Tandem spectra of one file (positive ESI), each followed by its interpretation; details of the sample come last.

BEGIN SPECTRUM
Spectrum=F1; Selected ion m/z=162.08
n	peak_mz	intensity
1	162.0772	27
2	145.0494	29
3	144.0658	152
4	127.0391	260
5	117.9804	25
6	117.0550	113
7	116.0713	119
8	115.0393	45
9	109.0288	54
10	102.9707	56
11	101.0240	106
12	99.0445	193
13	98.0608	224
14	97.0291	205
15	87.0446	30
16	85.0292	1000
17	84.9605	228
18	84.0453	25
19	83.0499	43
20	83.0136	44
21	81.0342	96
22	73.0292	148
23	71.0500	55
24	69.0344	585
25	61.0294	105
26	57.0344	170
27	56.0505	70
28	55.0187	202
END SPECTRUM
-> Low-mass fragments fit 56.0505 C3H6N+. Eluted at 57 s. CE 30.

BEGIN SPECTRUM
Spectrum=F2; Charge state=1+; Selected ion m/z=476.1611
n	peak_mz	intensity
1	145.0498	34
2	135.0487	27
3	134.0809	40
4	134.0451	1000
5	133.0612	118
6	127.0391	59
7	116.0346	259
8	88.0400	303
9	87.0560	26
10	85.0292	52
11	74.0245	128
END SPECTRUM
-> Low-mass fragments fit 116.0346 C4H6NO3+, 88.0400 C3H6NO2+, 85.0292 C4H5O2+, 74.0245 C2H4NO2+. Eluted at 57 s. CE 30.

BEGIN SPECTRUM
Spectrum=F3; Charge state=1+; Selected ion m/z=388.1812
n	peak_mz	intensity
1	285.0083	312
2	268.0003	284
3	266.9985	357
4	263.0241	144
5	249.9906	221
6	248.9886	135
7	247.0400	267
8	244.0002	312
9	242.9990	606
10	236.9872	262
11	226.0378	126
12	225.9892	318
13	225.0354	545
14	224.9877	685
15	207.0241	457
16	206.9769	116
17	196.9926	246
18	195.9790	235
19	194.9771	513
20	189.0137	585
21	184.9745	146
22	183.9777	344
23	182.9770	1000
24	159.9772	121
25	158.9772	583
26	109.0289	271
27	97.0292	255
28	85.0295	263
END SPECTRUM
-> Low-mass fragments fit 97.0292 C5H5O2+, 85.0295 C4H5O2+. Eluted at 58 s. CE 30.

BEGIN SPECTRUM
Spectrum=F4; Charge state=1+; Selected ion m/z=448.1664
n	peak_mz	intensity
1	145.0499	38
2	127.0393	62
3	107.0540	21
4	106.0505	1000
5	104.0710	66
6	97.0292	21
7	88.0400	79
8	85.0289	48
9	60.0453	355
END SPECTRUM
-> Low-mass fragments fit 106.0505 C3H8NO3+, 104.0710 C4H10NO2+, 88.0400 C3H6NO2+, 60.0453 C2H6NO+. Eluted at 58 s. CE 30.

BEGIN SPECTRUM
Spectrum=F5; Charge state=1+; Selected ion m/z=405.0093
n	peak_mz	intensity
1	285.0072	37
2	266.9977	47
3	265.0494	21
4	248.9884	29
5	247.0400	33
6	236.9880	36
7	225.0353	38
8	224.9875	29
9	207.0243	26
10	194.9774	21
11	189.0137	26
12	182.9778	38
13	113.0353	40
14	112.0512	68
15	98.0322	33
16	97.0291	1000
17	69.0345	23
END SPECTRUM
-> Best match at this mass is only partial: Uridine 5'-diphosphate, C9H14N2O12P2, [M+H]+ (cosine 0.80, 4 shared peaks). Low-mass fragments fit 97.0291 C5H5O2+. Eluted at 58 s. CE 30.

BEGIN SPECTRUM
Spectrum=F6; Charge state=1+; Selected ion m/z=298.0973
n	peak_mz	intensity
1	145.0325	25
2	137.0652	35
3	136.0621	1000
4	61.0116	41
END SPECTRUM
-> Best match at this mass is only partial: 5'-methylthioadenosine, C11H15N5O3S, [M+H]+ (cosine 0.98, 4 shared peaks). Eluted at 59 s. CE 30.

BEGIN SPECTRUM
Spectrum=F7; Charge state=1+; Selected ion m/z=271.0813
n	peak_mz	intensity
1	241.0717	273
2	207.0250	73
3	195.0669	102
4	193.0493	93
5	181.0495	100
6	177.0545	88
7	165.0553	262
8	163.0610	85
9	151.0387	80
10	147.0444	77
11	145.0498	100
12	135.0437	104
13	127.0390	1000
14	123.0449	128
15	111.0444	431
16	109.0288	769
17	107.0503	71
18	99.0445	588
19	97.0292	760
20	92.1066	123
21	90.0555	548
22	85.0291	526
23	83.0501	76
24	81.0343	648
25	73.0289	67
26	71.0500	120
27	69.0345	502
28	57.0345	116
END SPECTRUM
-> Low-mass fragments fit 123.0449 C7H7O2+, 107.0503 C7H7O+, 97.0292 C5H5O2+, 90.0555 C3H8NO2+, 85.0291 C4H5O2+, 83.0501 C5H7O+, 81.0343 C5H5O+, 73.0289 C3H5O2+, 71.0500 C4H7O+, 69.0345 C4H5O+, 57.0345 C3H5O+. Eluted at 61 s. CE 30.

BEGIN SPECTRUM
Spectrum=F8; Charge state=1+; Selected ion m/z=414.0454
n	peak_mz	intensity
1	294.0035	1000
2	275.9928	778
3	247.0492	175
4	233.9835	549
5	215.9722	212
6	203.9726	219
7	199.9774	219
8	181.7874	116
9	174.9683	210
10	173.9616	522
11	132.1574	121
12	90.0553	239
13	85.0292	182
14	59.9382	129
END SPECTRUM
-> Reads as inorganic or metal-containing ion. Eluted at 62 s. CE 30.

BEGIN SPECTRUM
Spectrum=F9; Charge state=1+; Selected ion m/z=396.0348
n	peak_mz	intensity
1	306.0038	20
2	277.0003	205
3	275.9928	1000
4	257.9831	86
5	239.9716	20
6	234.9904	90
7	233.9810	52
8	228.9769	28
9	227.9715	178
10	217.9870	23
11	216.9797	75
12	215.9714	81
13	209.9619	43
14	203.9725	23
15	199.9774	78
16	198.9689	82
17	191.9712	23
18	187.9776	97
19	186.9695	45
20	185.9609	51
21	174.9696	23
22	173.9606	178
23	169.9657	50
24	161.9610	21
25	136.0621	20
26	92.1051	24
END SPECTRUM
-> Reads as inorganic or metal-containing ion. Eluted at 62 s. CE 30.

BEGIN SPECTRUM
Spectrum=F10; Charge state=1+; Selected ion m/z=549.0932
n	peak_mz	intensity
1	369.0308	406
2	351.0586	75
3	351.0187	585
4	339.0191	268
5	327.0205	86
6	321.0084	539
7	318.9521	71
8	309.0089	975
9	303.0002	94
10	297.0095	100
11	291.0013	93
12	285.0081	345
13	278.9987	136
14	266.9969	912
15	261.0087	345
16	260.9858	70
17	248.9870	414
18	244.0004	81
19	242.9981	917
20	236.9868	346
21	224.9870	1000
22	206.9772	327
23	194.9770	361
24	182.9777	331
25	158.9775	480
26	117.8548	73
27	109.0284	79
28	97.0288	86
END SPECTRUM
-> Not annotated. Eluted at 62 s. CE 30.

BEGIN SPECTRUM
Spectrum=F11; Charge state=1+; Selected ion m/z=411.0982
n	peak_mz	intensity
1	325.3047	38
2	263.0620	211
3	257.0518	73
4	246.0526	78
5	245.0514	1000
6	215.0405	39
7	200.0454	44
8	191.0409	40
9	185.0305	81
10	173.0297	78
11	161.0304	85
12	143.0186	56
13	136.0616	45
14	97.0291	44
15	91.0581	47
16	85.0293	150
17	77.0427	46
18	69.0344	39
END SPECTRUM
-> Low-mass fragments fit 85.0293 C4H5O2+. Eluted at 63 s. CE 30.

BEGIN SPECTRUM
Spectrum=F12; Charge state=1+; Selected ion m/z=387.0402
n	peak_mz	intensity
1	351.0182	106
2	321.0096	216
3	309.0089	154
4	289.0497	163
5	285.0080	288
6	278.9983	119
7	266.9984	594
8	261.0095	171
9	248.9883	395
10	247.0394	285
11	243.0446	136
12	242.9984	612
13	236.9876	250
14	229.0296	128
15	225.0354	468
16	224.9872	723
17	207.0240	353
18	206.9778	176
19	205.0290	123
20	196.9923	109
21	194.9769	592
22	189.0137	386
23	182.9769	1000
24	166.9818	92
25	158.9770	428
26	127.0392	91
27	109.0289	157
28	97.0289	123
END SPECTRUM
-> Not annotated. Eluted at 63 s. CE 30.

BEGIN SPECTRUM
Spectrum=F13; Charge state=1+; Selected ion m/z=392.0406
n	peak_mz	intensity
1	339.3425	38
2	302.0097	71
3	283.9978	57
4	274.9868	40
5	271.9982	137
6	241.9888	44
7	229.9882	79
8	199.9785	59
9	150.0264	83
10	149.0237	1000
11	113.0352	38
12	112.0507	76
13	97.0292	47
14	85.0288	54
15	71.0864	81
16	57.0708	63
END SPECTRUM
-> Low-mass fragments fit 112.0507 C4H6N3O+, 85.0288 C4H5O2+, 71.0864 C5H11+, 57.0708 C4H9+. Eluted at 63 s. CE 30.

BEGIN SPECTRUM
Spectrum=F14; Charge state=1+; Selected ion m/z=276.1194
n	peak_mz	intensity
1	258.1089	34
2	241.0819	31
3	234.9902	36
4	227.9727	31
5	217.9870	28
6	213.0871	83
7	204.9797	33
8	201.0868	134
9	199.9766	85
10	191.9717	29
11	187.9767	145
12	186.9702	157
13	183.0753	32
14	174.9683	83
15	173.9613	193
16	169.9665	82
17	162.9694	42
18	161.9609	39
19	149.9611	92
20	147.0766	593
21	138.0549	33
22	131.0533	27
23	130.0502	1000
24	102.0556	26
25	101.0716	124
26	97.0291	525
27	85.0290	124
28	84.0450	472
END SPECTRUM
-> Low-mass fragments fit 147.0766 C5H11N2O3+, 130.0502 C5H8NO3+, 101.0716 C4H9N2O+, 97.0291 C5H5O2+, 85.0290 C4H5O2+, 84.0450 C4H6NO+. Often a marker: 84.0450 (glutamate or glutamine fragment); isomers are possible. Eluted at 65 s. CE 30.

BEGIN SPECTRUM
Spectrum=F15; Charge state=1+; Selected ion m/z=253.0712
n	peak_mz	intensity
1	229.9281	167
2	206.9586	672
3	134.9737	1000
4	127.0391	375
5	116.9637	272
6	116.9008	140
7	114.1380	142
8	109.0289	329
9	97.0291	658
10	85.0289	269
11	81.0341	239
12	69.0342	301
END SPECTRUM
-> Low-mass fragments fit 97.0291 C5H5O2+, 85.0289 C4H5O2+, 81.0341 C5H5O+, 69.0342 C4H5O+. Eluted at 65 s. CE 30.

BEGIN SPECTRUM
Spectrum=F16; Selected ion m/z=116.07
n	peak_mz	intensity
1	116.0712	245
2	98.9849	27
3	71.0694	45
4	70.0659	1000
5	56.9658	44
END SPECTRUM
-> Low-mass fragments fit 70.0659 C4H8N+. Often a marker: 70.0659 (proline immonium); isomers are possible. Eluted at 65 s. CE 30.

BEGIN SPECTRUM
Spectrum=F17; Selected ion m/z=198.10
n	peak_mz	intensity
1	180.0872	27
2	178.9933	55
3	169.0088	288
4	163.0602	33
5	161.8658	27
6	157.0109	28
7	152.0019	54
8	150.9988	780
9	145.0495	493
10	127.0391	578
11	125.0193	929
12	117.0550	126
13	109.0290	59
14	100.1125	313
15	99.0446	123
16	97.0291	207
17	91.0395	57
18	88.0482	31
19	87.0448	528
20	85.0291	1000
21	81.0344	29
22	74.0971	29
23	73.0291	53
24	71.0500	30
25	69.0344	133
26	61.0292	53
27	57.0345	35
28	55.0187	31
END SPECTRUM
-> Low-mass fragments fit 61.0292 C2H5O2+. Eluted at 66 s. CE 30.

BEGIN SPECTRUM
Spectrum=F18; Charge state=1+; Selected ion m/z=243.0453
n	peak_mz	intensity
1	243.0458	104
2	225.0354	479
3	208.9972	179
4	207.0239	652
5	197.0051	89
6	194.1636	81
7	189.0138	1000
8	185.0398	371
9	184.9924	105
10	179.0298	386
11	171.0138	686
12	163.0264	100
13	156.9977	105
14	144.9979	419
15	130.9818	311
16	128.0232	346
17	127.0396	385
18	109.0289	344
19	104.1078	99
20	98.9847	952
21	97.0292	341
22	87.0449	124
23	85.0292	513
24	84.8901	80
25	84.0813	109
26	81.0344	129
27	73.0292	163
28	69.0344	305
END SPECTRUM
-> Low-mass fragments fit 97.0292 C5H5O2+, 87.0449 C4H7O2+, 85.0292 C4H5O2+, 84.0813 C5H10N+, 81.0344 C5H5O+, 73.0292 C3H5O2+, 69.0344 C4H5O+. The spectrum may be mixed. Eluted at 66 s. CE 30.

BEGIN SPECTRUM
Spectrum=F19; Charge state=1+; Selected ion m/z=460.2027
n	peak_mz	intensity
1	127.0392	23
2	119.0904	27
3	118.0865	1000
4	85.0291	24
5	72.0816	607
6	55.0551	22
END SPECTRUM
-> Low-mass fragments fit 118.0865 C5H12NO2+, 72.0816 C4H10N+. Eluted at 68 s. CE 30.

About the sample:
Species: Zea mays
Mass spectrometer: Thermo Q Exactive Orbitrap
Sample: treatment: control temperature (normal day / normal night); method: positive mode; material: Maize kernel; time: 16 days after pollination; chromatography: Reversed phase; ACE Excel 2 C18-PFP (100 x 2.1mm, 2um)
Study: 2014 Biotron Experiment Metabolites
Repository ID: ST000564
